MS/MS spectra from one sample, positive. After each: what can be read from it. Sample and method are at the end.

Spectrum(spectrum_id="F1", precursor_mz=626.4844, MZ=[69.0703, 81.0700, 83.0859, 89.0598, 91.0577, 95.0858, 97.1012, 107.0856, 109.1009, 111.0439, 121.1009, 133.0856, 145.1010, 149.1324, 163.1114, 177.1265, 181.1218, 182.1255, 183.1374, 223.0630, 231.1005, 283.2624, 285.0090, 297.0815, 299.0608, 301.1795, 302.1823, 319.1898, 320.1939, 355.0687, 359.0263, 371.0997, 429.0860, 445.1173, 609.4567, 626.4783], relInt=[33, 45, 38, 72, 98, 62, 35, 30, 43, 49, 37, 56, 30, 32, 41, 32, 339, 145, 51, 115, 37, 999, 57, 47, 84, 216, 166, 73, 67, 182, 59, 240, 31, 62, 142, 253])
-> Tentative composition C40H65O5+. The selected precursor is its M+1 isotope peak. (p = 0.74). RT 20.1 min.

Spectrum(spectrum_id="F2", precursor_mz=921.5717, z="1+", MZ=[509.2202, 537.2506, 547.2325, 549.2482, 565.2432, 570.2468, 575.2239, 582.2448, 583.2540, 591.2594, 593.2378, 609.2713, 611.2479, 624.2537, 625.2637, 642.2658, 643.2742, 903.5614, 921.5670], relInt=[21, 42, 20, 59, 435, 28, 24, 71, 167, 29, 245, 24, 23, 31, 999, 113, 507, 209, 925], label=["", "", "", "", "C33H33N4O5+", "", "", "", "C33H35N4O6+", "", "C34H33N4O6+", "", "", "", "C35H37N4O7+", "C35H38N4O8+•", "C35H39N4O8+", "C55H75N4O7+ (H2O lost)", "precursor"])
-> Tentative composition C55H77N4O8+. (p = 0.57). RT 20.4 min.

Spectrum(spectrum_id="F3", precursor_mz=654.5800, z="1+", MZ=[60.0448, 67.0546, 69.0702, 81.0701, 93.0699, 95.0856, 105.0699, 107.0856, 109.1011, 119.0851, 121.1011, 123.1167, 127.1117, 133.1010, 135.1165, 137.1316, 139.1116, 147.1163, 149.1321, 159.1163, 161.1317, 163.1479, 173.1320, 175.1473, 177.1632, 187.1483, 189.1634, 191.1790, 203.1789, 215.1786, 262.2521, 280.2625, 298.2735, 566.2464, 619.5321, 636.5888], relInt=[352, 158, 244, 608, 235, 739, 161, 313, 692, 300, 589, 313, 142, 292, 366, 174, 169, 220, 502, 164, 230, 360, 204, 215, 170, 152, 186, 166, 196, 148, 215, 218, 146, 999, 135, 394], label=["", "C5H7+", "C5H9+", "C6H9+", "C7H9+", "C7H11+", "C8H9+", "C8H11+", "C8H13+", "C9H11+", "C9H13+", "C9H15+", "C8H15O+", "C10H13+", "C10H15+", "C10H17+", "C9H15O+", "C11H15+", "C11H17+", "C12H15+", "C12H17+", "C12H19+", "C13H17+", "C13H19+", "C13H21+", "C14H19+", "C14H21+", "C14H23+", "C15H23+", "C16H23+", "C18H32N+", "C18H34NO+", "C18H36NO2+", "", "", ""])
-> Tentative composition C43H76NO3+. (p = 0.61). RT 20.2 min.

Spectrum(spectrum_id="F4", precursor_mz=568.5089, z="1+", MZ=[67.0545, 69.0703, 81.0703, 83.0857, 93.0701, 95.0857, 97.1014, 105.0698, 107.0855, 109.1012, 119.0853, 121.1010, 123.1168, 133.1007, 135.1165, 137.1318, 145.1009, 147.1164, 149.1322, 159.1161, 161.1318, 163.1479, 173.1322, 175.1478, 177.1632, 179.1434, 187.1473, 189.1628, 191.1787, 201.1630, 203.1784, 215.1786, 217.1943, 229.1929, 271.2394, 533.4663], relInt=[88, 262, 832, 189, 376, 999, 91, 220, 558, 746, 276, 725, 317, 280, 525, 239, 88, 262, 504, 215, 405, 309, 159, 222, 216, 91, 142, 325, 94, 103, 196, 114, 89, 116, 104, 108], label=["C5H7+", "C5H9+", "C6H9+", "C6H11+", "C7H9+", "C7H11+", "C7H13+", "C8H9+", "C8H11+", "C8H13+", "C9H11+", "C9H13+", "C9H15+", "C10H13+", "C10H15+", "C10H17+", "C11H13+", "C11H15+", "C11H17+", "C12H15+", "C12H17+", "C12H19+", "C13H17+", "C13H19+", "C13H21+", "C12H19O+", "C14H19+", "C14H21+", "C14H23+", "C15H21+", "C15H23+", "C16H23+", "C16H25+", "", "", ""])
-> Likely formula C38H62O2 ([M+NH4]+, ion C38H66NO2+). (p = 0.80). RT 19.5 min.

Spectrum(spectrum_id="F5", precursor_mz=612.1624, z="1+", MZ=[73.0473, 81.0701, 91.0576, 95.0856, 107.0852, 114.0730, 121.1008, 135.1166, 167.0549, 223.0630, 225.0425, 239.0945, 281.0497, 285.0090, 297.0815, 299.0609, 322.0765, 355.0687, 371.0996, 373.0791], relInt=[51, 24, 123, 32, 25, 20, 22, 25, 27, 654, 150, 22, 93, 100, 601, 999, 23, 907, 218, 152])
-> Reads as siloxane background ion. (p = 0.95). RT 19.9 min.

Spectrum(spectrum_id="F6", precursor_mz=682.6336, MZ=[57.0704, 60.0450, 67.0547, 67.9968, 69.0703, 71.0858, 72.0448, 74.0604, 81.0702, 83.0859, 85.1015, 90.0552, 93.0701, 95.0858, 97.1016, 107.0857, 109.1014, 119.0851, 121.1011, 123.1168, 133.1013, 135.1169, 137.0958, 245.2267, 250.2534, 262.2521, 262.2797, 263.2354, 280.2628, 298.2730, 384.3830, 426.3927, 628.5981, 646.6122, 664.6219, 682.6333], relInt=[43, 615, 48, 47, 60, 37, 29, 25, 94, 42, 25, 35, 42, 85, 44, 42, 62, 77, 88, 32, 61, 33, 26, 66, 47, 442, 25, 97, 402, 237, 57, 29, 28, 163, 805, 999], label=["C4H9+", "C2H6NO+", "C5H7+", "", "C5H9+", "C5H11+", "", "", "C6H9+", "C6H11+", "", "C3H8NO2+", "C7H9+", "C7H11+", "C7H13+", "C8H11+", "C8H13+", "C9H11+", "C9H13+", "", "C10H13+", "C10H15+", "", "C18H29+", "C17H32N+", "C18H32N+", "", "", "C18H34NO+", "C18H36NO2+", "C24H50NO2+", "", "", "C42H80NO3+ (2 H2O lost)", "C42H82NO4+ (H2O lost)", "precursor"])
-> Likely formula C42H83NO5 ([M+H]+, ion C42H84NO5+). (p = 0.96). RT 20.0 min.

Spectrum(spectrum_id="F7", precursor_mz=671.2855, z="1+", MZ=[57.0707, 81.0702, 83.0859, 95.0861, 107.0857, 109.1016, 119.0860, 121.1011, 123.1171, 133.1014, 135.1163, 145.1015, 147.1164, 149.1326, 210.1559, 342.9201, 492.2548, 625.2804, 635.2689, 636.5451, 653.1648, 653.2740, 653.5091, 654.5342, 671.2868], relInt=[28, 76, 33, 91, 72, 111, 41, 57, 52, 53, 57, 33, 38, 64, 30, 28, 67, 55, 46, 42, 42, 847, 35, 26, 999], label=["", "C6H9+", "", "C7H11+", "C8H11+", "C8H13+", "C9H11+", "C9H13+", "C9H15+", "C10H13+", "C10H15+", "", "C11H15+", "C11H17+", "", "", "", "C39H37N4O4+ (CH2O2 lost)", "", "", "", "C40H37N4O5+ (H2O lost)", "", "", "precursor"])
-> Tentative composition C40H39N4O6+. (p = 0.74). RT 19.5 min.
Candidates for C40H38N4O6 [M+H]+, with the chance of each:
- Cc1cc2c(c(O)c1-c1c(C)cc3c(c1O)C(=CNc1cccnc1)C(=O)C(O)=C3C(C)C)C(=CNc1cccnc1)C(=O)C(O)=C2C(C)C, p=0.08
- O=C(O)CCCOc1cccc(-c2c3nc(cc4ccc([nH]4)c(-c4cccc(OCCCC(=O)O)c4)c4nc(cc5ccc2[nH]5)CC4)CC3)c1, p=0.06
- none of these, p=0.86

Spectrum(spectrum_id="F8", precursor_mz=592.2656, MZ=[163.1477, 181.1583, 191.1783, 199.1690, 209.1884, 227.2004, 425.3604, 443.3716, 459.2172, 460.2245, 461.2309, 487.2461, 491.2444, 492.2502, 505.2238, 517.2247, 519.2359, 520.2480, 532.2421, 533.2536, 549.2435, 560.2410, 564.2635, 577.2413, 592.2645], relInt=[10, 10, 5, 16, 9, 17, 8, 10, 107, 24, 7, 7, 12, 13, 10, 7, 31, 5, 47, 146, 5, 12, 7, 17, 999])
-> Neutral losses: C5H8O4 to 460.2245. By mass alone: 163.1477 C12H19+. RT 19.6 min.

Spectrum(spectrum_id="F9", precursor_mz=607.2542, z="1+", MZ=[81.0699, 95.0856, 109.1013, 181.1217, 308.2928, 323.1375, 383.1392, 383.3294, 425.3408, 439.2029, 467.2092, 495.1994, 495.2650, 522.2239, 533.2545, 547.2316, 551.3276, 575.2253, 579.2576, 589.4680, 592.2255, 607.2529], relInt=[6, 10, 6, 27, 8, 10, 15, 12, 7, 50, 7, 9, 108, 8, 8, 152, 58, 27, 18, 13, 7, 999], label=["", "C7H11+", "", "C11H17O2+", "", "C19H19N2O3+", "C24H19N2O3+", "", "", "C31H25N3+•", "", "", "C32H35N2O3+", "", "C33H33N4O3+ (C2H2O3 lost)", "C33H31N4O4+ (C2H4O2 lost)", "", "", "C34H35N4O5+ (CO lost)", "", "", "precursor"])
-> Likely formula C35H34N4O6 ([M+H]+, ion C35H35N4O6+). (p = 0.87). RT 19.9 min.
Candidates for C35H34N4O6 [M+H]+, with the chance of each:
- C=Cc1c(C)c2cc3nc(cc4[nH]c(cc5nc(cc1[nH]2)C(C)=C5CCC(=O)O)c(C)c4C=CC(=O)O)C(CCC(=O)O)=C3C, p=0.30
- none of these, p=0.70

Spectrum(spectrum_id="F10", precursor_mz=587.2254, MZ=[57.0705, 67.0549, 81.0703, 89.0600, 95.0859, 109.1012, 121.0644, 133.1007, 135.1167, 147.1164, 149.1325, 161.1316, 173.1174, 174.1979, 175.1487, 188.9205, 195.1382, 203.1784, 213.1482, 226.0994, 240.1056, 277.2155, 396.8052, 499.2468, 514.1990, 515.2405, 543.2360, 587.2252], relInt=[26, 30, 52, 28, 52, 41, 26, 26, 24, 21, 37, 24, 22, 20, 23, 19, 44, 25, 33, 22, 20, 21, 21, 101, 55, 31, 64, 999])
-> Neutral losses: CO2 to 543.2360. By mass alone: 173.1174 C9H17O3+, 149.1325 C11H17+, 147.1164 C11H15+, 135.1167 C10H15+, 133.1007 C10H13+, 121.0644 C8H9O+, 109.1012 C8H13+, 95.0859 C7H11+, 89.0600 C4H9O2+. Commonly read as 89.0600 (polyethylene glycol unit), though other structures fit. Formula candidates: C34H35O9+ (score 0.30, explains 77%). RT 20.0 min.

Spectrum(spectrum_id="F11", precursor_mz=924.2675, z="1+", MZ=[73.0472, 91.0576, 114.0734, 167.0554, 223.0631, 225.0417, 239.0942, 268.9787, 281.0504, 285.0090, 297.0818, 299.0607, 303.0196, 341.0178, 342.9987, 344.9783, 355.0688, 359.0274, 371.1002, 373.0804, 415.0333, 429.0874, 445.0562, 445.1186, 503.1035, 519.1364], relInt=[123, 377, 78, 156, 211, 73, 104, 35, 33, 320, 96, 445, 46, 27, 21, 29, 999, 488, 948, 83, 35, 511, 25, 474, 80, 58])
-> Reads as siloxane background ion. (p = 0.95). RT 20.0 min.

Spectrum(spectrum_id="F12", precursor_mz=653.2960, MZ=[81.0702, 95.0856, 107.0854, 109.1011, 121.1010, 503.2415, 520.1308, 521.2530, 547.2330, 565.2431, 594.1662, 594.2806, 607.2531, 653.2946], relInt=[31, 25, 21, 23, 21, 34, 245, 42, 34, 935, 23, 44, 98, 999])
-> Neutral losses: C2H6O to 607.2531. Formula candidates: C36H45O11+ (score 0.09, explains 82%). RT 19.7 min.

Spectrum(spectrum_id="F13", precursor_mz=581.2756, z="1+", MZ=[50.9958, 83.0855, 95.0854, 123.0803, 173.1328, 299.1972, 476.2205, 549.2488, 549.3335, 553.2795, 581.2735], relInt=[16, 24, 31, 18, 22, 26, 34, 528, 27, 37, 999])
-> Neutral losses: CH4O to 549.2488. By mass alone: 95.0854 C7H11+. RT 19.8 min.

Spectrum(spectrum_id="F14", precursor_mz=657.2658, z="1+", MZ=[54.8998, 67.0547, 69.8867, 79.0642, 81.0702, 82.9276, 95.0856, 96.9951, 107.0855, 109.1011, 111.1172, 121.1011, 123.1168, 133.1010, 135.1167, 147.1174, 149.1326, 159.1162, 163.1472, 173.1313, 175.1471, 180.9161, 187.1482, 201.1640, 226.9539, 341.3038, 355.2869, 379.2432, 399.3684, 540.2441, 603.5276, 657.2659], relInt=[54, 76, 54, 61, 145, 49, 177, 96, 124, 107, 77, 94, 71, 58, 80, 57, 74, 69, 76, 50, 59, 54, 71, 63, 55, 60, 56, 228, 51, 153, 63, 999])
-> By mass alone: 159.1162 C12H15+, 149.1326 C11H17+, 135.1167 C10H15+, 133.1010 C10H13+, 123.1168 C9H15+, 121.1011 C9H13+, 109.1011 C8H13+, 107.0855 C8H11+, 95.0856 C7H11+, 81.0702 C6H9+. RT 19.6 min.

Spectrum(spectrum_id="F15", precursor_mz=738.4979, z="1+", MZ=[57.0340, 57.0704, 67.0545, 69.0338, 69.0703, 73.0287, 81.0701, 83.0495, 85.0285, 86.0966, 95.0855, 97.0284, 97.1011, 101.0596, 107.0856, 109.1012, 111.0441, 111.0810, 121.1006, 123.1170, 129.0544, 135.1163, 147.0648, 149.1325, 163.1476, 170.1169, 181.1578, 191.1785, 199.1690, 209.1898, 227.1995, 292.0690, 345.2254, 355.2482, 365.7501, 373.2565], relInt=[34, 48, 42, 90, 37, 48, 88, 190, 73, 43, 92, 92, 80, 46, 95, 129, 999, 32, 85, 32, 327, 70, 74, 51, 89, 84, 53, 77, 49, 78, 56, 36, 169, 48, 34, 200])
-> Formula candidates: C37H72NO13+ (score 0.67, explains 100%). If C37H72NO13+: assigned ions: 373.2565 C20H37O6+, 355.2482 C20H35O5+, 345.2254 C18H33O6+, 227.1995 C14H27O2+, 209.1898 C14H25O+, 199.1690 C12H23O2+, 191.1785 C14H23+, 181.1578 C12H21O+, 170.1169 C9H16NO2+, 163.1476 C12H19+, 149.1325 C11H17+, 147.0648 C6H11O4+, 135.1163 C10H15+, 129.0544 C6H9O3+, 121.1006 C9H13+, 111.0441 C6H7O2+, 109.1012 C8H13+, 107.0856 C8H11+, 101.0596 C5H9O2+, 97.1011 C7H13+, 97.0284 C5H5O2+, 95.0855 C7H11+, 85.0285 C4H5O2+, 83.0495 C5H7O+, 81.0701 C6H9+, 73.0287 C3H5O2+, 69.0338 C4H5O+, 67.0545 C5H7+, 57.0704 C4H9+. RT 20.4 min.

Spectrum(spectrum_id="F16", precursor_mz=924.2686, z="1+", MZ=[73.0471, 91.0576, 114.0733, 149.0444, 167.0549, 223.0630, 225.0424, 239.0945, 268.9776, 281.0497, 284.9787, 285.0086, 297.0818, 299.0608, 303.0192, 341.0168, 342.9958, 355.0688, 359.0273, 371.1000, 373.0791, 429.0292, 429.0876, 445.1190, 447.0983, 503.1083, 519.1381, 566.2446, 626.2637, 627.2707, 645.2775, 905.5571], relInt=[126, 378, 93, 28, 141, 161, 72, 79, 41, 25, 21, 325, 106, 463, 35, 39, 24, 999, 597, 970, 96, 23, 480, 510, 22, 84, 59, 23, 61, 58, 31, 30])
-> Reads as siloxane background ion. (p = 0.95). RT 20.4 min.

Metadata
Organism or sample type: Solanum
MS platform: Q Exactive Plus
Preparation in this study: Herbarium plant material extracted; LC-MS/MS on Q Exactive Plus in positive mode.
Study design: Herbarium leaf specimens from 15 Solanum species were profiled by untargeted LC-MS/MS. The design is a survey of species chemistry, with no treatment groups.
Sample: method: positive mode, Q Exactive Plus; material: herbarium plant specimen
Title: RFA Herbarium Solanum samples 2018
